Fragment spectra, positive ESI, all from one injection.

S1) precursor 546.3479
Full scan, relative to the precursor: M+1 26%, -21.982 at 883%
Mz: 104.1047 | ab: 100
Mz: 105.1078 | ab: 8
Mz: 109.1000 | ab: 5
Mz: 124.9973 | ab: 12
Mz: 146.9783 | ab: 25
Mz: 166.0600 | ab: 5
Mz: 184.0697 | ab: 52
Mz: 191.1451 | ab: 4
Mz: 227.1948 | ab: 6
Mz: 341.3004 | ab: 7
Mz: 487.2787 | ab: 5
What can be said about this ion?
Ion formula C26H54NNaO7P+; adduct and structure open. A better scan would help confirm this. Much of the strong signal is not assigned to this ion. Retention time: 9.9 min. Energy setting: 41.

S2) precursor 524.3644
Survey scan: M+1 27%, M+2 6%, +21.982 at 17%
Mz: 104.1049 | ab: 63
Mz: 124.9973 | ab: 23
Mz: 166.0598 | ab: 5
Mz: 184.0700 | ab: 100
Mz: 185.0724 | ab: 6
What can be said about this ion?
Ion formula C26H55NO7P+; adduct and structure open. A better scan would help confirm this. Retention time: 10.1 min. Energy setting: 39.

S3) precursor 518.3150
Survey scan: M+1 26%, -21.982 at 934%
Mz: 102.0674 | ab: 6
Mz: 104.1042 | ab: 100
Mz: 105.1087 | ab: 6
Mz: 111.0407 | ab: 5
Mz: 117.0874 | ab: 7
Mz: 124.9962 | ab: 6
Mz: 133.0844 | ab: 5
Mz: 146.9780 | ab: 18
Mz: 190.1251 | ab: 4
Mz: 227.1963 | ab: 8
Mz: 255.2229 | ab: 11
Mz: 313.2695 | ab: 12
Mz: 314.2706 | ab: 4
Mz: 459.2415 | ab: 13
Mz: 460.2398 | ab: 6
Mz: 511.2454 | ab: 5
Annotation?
Best ion formula, uncertain: C24H50NNaO7P+. A better scan would help confirm this. Much of the strong signal is not assigned to this ion. Retention time: 9.9 min. Energy setting: 39.

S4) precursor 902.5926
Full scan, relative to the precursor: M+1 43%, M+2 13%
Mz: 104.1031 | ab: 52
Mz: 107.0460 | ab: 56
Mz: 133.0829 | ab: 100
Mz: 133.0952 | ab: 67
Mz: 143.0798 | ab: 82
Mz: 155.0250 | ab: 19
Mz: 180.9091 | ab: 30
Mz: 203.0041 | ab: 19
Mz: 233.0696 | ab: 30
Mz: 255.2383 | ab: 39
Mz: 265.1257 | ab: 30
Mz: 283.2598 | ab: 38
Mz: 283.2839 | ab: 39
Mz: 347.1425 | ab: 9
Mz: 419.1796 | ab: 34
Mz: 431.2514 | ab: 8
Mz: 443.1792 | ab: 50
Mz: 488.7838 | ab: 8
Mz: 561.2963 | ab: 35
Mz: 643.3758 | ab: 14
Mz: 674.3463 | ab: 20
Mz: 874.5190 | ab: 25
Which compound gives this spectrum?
Fragments with one fitting formula: 143.0798 C6H11N2O2+, 133.0952 C5H13N2O2+. Retention time: 10.0 min. Energy setting: 70.

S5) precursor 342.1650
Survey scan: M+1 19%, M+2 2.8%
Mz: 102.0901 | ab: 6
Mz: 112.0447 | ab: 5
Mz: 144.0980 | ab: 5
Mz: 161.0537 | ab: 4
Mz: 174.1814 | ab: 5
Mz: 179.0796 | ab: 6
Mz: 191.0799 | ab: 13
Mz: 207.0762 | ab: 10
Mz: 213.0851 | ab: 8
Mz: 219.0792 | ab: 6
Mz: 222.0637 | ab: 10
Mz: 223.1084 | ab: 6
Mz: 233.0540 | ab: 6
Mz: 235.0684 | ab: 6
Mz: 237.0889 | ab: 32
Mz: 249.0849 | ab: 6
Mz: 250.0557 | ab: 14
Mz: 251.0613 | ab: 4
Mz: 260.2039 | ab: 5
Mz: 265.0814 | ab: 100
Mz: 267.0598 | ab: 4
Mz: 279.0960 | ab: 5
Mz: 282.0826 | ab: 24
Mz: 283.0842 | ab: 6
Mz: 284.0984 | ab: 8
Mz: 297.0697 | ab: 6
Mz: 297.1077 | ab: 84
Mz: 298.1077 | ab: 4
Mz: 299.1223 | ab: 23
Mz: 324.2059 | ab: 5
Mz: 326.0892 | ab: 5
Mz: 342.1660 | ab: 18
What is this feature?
Mass differences fit C2H7N to 297.1077. Ranked ion formulas (unconfirmed): C13H29NO7P+ (64% of fragment height). Retention time: 9.7 min. Energy setting: 25.

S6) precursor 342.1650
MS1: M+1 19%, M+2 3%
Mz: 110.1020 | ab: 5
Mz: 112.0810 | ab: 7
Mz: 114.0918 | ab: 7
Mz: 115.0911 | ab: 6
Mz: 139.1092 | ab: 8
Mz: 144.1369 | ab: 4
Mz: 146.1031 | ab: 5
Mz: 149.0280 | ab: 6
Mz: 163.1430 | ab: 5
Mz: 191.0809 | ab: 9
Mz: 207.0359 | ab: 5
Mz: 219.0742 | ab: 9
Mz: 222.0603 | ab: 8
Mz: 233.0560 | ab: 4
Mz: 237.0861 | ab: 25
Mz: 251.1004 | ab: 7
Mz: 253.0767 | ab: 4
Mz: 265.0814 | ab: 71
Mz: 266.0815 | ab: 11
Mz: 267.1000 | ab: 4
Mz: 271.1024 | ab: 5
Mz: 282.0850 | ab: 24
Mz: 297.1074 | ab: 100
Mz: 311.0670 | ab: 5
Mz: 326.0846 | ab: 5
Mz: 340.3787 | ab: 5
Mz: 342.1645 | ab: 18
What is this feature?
Mass differences fit C2H7N to 297.1074. Retention time: 10.1 min. Energy setting: 25.

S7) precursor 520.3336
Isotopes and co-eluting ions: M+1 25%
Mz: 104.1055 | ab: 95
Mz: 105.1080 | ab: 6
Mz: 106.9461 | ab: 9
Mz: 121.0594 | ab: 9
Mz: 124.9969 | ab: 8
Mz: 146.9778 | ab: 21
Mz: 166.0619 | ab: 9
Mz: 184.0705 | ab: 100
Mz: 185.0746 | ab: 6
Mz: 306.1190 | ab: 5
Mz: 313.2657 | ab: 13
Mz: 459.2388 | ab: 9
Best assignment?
Likely formula C26H50NO7P ([M+H]+, ion C26H51NO7P+). Class: Glycerophospholipids. Estimated probability 0.84. Retention time: 9.8 min. Energy setting: 39.
Annotated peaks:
104.1055 C5H14NO+
166.0619 C5H13NO3P+
184.0705 C9H12O4+•

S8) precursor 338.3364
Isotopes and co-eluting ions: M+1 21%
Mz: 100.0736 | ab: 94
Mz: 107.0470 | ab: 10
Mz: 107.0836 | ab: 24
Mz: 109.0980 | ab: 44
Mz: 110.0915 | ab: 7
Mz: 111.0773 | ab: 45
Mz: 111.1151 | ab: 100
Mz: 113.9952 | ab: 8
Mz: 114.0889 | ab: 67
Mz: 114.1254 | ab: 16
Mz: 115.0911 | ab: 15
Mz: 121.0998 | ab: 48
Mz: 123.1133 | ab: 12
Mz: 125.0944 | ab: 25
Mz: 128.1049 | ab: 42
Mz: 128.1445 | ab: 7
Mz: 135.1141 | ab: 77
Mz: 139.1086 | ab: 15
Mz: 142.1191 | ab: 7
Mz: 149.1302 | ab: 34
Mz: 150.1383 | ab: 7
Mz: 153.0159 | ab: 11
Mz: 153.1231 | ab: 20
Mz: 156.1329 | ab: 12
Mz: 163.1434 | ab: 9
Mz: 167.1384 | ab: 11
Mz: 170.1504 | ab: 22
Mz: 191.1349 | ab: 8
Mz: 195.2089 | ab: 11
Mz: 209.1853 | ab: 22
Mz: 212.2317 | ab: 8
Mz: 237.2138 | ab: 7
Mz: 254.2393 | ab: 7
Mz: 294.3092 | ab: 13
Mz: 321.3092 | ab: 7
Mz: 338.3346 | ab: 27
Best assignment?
Fragments with one fitting formula: 121.0998 C9H13+, 111.1151 C8H15+. Retention time: 10.0 min. Energy setting: 24.6.

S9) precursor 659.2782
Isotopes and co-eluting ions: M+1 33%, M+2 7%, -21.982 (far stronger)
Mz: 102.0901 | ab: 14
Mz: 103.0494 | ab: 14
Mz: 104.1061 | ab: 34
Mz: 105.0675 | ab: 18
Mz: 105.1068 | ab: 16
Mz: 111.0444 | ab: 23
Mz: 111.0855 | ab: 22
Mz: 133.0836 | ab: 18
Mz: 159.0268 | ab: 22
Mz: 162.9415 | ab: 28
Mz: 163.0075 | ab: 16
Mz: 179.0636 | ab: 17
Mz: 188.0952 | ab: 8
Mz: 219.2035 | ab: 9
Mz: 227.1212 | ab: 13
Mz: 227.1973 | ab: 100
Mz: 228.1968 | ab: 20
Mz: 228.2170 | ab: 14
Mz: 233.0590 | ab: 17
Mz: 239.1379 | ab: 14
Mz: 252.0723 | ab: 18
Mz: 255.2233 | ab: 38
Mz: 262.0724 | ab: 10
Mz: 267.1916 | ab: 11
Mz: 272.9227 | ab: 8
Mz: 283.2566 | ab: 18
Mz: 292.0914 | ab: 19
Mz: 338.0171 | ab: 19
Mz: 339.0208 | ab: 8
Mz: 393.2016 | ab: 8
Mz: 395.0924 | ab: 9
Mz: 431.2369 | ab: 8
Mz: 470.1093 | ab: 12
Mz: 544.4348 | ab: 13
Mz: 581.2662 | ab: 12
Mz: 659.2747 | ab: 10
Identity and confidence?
Best ion formula, uncertain: C33H50NaO8P2+. This ion alone may not settle the call. Retention time: 10.1 min. Energy setting: 50.

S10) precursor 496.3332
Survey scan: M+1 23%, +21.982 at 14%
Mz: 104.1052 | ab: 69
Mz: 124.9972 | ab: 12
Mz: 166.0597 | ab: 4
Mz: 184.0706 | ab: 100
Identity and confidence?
Ion formula C24H51NO7P+; adduct and structure open. Class: Glycerophospholipids. A better scan would help confirm this. Estimated probability 0.97. Retention time: 10.2 min. Energy setting: 37.
Annotated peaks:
104.1052 C5H14NO+
184.0706 C9H12O4+•

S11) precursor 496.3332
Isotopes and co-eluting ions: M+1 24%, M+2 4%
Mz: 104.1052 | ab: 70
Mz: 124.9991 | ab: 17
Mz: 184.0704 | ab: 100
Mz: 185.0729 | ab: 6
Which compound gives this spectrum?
Ion formula C24H51NO7P+; adduct and structure open. A better scan would help confirm this. Retention time: 9.8 min. Energy setting: 37.

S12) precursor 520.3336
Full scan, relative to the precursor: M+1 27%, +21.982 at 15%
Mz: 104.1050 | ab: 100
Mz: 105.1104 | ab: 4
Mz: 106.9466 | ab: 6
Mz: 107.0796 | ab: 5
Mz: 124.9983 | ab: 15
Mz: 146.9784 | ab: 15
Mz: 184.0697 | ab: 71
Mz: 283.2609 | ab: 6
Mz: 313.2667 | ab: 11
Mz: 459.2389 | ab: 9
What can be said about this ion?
Best ion formula, uncertain: C26H51NO7P+. A better scan would help confirm this. Retention time: 10.2 min. Energy setting: 39.

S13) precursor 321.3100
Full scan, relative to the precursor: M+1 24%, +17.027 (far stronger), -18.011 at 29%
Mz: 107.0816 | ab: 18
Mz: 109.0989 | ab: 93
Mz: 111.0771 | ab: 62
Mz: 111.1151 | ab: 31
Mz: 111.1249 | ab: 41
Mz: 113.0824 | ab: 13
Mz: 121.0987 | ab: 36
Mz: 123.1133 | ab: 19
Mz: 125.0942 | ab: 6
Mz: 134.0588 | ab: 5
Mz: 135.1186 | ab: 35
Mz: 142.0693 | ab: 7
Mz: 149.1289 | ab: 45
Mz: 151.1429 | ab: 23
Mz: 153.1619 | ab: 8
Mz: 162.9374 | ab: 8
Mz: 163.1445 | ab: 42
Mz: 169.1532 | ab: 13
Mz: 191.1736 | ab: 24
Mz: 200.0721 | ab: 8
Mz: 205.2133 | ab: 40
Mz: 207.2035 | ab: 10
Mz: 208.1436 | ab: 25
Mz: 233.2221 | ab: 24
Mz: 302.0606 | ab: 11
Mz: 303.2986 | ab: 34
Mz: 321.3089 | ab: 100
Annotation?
Mass differences fit H2O to 303.2986. Fragments with one fitting formula: 111.1151 C8H15+. Retention time: 10.1 min. Energy setting: 23.

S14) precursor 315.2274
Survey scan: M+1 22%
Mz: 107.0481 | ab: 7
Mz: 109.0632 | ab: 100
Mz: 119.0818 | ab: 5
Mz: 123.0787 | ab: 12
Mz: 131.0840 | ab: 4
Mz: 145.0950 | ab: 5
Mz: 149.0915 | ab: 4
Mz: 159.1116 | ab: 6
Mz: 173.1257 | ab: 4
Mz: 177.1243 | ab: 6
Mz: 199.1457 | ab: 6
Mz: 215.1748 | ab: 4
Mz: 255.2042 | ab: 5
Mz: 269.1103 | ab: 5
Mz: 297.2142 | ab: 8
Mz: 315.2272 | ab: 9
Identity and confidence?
Fragments with one fitting formula: 159.1116 C7H15N2O2+. Ranked ion formulas (unconfirmed): C19H32NaO2+ (66% of fragment height); C16H31N2O4+ (61% of fragment height). Retention time: 10.0 min. Energy setting: 23.

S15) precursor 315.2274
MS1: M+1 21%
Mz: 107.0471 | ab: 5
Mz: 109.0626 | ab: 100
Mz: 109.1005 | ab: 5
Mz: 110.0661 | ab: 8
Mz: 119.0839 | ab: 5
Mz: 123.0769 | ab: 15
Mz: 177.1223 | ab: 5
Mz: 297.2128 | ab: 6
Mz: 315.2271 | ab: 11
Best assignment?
Fragments with one fitting formula: 119.0839 C9H11+, 109.1005 C8H13+. Retention time: 10.2 min. Energy setting: 23.

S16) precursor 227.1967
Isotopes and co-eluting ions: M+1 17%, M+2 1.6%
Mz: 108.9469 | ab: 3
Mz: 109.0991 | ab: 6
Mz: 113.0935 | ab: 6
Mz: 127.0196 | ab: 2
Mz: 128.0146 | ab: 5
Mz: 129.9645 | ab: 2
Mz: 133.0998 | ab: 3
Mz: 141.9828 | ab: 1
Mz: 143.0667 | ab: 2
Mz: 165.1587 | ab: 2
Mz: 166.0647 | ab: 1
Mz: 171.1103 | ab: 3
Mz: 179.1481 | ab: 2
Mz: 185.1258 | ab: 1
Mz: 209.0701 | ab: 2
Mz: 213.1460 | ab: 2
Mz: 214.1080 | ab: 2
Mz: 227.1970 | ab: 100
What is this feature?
No confident match or formula. Retention time: 9.9 min. Energy setting: 16.

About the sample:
Source: Homo sapiens
Mass spectrometer: Agilent 6550 QTOF
Material: follicular fluid
Method: RPLC positive mode
Clinical group: unexplained infertility
Run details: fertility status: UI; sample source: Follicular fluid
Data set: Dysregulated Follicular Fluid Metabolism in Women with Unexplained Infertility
